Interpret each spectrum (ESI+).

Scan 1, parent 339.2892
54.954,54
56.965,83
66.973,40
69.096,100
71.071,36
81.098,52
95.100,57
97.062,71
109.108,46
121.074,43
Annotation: The ion is C21H39O3+. This scan alone may not settle the call. Much of the strong signal is not assigned to this ion. RT = 28.6 min

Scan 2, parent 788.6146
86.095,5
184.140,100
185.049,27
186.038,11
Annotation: Tentative composition C44H87NO8P+. This scan alone may not settle the call. Much of the strong signal is not assigned to this ion. RT = 28.7 min

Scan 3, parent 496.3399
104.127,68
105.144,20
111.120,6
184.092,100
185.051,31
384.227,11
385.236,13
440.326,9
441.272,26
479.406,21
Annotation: The ion is C24H51NO7P+. This scan alone may not settle the call. Much of the strong signal is not assigned to this ion. RT = 28.6 min

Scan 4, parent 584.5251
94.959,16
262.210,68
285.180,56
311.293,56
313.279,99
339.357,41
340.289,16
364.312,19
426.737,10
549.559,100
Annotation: Tentative composition C35H70NO5+. RT = 28.7 min

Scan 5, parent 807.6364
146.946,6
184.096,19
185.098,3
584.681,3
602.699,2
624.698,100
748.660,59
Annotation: The ion is C45H89N2NaO6P+. This scan alone may not settle the call. Much of the strong signal is not assigned to this ion. RT = 28.7 min

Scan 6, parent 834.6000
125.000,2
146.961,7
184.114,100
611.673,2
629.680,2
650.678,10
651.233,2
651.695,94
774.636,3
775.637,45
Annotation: Tentative composition C48H85NO8P+. Much of the strong signal is not assigned to this ion. RT = 28.6 min

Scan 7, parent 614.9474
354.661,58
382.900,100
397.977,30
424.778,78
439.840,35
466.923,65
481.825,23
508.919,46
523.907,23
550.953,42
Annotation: Likely inorganic or metal-containing ion. Estimated probability 0.65. RT = 28.7 min

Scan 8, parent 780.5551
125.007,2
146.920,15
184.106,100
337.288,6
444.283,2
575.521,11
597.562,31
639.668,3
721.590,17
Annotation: Tentative composition C44H79NO8P+. This scan alone may not settle the call. Much of the strong signal is not assigned to this ion. RT = 28.7 min

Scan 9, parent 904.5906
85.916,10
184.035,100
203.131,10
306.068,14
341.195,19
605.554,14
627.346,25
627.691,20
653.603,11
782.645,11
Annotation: Tentative composition C47H87NO13P+. This scan alone may not settle the call. RT = 28.7 min

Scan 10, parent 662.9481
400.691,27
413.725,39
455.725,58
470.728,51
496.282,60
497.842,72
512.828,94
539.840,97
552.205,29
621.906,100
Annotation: Likely inorganic or metal-containing ion. Estimated probability 0.65. RT = 28.6 min

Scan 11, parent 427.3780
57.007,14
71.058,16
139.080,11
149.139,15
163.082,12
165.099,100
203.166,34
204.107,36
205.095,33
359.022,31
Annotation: The ion is C26H51O4+. This scan alone may not settle the call. Much of the strong signal is not assigned to this ion. RT = 28.7 min

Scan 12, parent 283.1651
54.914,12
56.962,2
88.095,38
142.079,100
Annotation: Tentative composition C14H23N2O4+. This scan alone may not settle the call. RT = 28.6 min

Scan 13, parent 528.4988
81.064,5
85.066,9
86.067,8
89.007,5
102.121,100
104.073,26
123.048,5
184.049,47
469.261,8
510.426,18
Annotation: Tentative composition C32H66NO4+. Much of the strong signal is not assigned to this ion. RT = 28.7 min

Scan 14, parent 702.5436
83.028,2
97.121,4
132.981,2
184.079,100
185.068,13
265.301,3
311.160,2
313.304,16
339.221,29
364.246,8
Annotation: Tentative composition C39H77NO7P+. This scan alone may not settle the call. Much of the strong signal is not assigned to this ion. RT = 28.6 min

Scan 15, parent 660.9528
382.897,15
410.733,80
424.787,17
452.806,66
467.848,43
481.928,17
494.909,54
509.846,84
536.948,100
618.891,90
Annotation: Likely inorganic or metal-containing ion. Estimated probability 0.65. RT = 28.7 min

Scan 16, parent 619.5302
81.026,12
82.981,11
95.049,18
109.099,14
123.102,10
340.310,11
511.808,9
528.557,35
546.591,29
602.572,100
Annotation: Tentative composition C39H71O5+. Another ion of the same compound would help confirm this. Much of the strong signal is not assigned to this ion. RT = 28.6 min

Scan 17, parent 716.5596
146.982,11
184.108,100
265.053,7
339.329,10
427.907,8
469.978,8
570.559,10 "C39H72NO+"
575.536,63 "C38H71O3+"
592.513,12
592.910,7
Annotation: Tentative composition C40H79NO7P+. Class: Glycerophospholipids. Estimated probability 0.81. RT = 28.6 min

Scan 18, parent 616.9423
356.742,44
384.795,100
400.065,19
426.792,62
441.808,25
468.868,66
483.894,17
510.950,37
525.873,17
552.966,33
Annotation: Likely inorganic or metal-containing ion. Estimated probability 0.65. RT = 28.7 min

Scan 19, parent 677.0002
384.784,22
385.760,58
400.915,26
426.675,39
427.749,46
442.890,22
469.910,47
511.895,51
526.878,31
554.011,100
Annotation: Likely inorganic or metal-containing ion. Estimated probability 0.65. RT = 28.7 min

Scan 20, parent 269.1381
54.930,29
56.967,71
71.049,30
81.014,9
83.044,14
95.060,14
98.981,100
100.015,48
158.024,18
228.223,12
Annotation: Unknown. RT = 28.7 min

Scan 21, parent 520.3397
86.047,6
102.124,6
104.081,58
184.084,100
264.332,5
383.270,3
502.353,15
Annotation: The ion is C26H51NO7P+. This scan alone may not settle the call. Much of the strong signal is not assigned to this ion. RT = 28.7 min

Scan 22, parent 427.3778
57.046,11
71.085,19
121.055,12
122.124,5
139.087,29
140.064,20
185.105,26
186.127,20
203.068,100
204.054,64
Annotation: The ion is C26H51O4+. This scan alone may not settle the call. Much of the strong signal is not assigned to this ion. RT = 28.7 min

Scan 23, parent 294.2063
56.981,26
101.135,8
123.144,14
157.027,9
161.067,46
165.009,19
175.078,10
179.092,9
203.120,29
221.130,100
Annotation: Tentative composition C17H28NO3+. Much of the strong signal is not assigned to this ion. RT = 28.7 min

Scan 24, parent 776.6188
86.048,5
95.061,4
147.006,30
184.051,100
185.024,15 "C7H8NO3P+•"
385.234,4
386.271,4
594.619,5
631.613,12 "C39H84O3P+"
653.614,51
Annotation: Tentatively the lipid PC 35:0 (C43H86NO8P, [M+H]+). This scan alone may not settle the call. Estimated probability 0.69. RT = 28.7 min

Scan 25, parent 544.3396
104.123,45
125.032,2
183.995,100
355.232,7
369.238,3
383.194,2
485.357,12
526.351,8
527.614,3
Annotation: Tentative composition C28H51NO7P+. Estimated probability 0.59. RT = 28.6 min

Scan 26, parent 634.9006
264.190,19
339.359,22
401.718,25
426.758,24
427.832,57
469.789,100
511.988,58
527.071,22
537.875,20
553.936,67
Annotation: Likely inorganic or metal-containing ion. Estimated probability 0.65. RT = 28.7 min

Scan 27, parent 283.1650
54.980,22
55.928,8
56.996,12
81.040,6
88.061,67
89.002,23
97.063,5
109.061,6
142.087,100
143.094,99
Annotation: Tentative composition C14H23N2O4+. This scan alone may not settle the call. RT = 28.7 min

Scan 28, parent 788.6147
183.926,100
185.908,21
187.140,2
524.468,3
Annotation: Tentative composition C44H87NO8P+. This scan alone may not settle the call. Much of the strong signal is not assigned to this ion. RT = 28.7 min

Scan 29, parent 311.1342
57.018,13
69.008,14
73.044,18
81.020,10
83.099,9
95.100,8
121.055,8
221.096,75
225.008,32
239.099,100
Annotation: Likely siloxane background ion. This scan alone may not settle the call. Estimated probability 0.93. RT = 28.6 min

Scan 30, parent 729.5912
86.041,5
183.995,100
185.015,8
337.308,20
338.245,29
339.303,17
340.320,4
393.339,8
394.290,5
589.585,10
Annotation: Tentative composition C41H82N2O6P+. RT = 28.7 min

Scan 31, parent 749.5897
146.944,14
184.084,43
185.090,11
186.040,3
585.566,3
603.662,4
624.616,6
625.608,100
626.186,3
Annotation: Tentative composition C41H83NO8P+. What was isolated is the M+1 isotope of that ion. RT = 28.7 min

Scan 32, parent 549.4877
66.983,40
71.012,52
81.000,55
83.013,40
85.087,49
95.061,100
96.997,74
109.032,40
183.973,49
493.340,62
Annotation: Unknown. RT = 28.6 min

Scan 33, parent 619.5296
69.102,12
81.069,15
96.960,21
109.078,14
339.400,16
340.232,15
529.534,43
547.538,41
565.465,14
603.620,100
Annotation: Unknown. RT = 28.7 min

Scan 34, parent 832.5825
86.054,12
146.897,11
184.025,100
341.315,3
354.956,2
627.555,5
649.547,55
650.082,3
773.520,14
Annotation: Tentative composition C48H83NO8P+. This scan alone may not settle the call. RT = 28.7 min

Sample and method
Organism: Homo sapiens
Instrument: Orbitrap Eclipse
Method: MS/MS in quadrupole linear ion trap
Material: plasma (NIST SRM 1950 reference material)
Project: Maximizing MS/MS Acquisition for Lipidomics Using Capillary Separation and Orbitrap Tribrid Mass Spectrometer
Tags: lipidomics, nanoLC, tribrid instrument
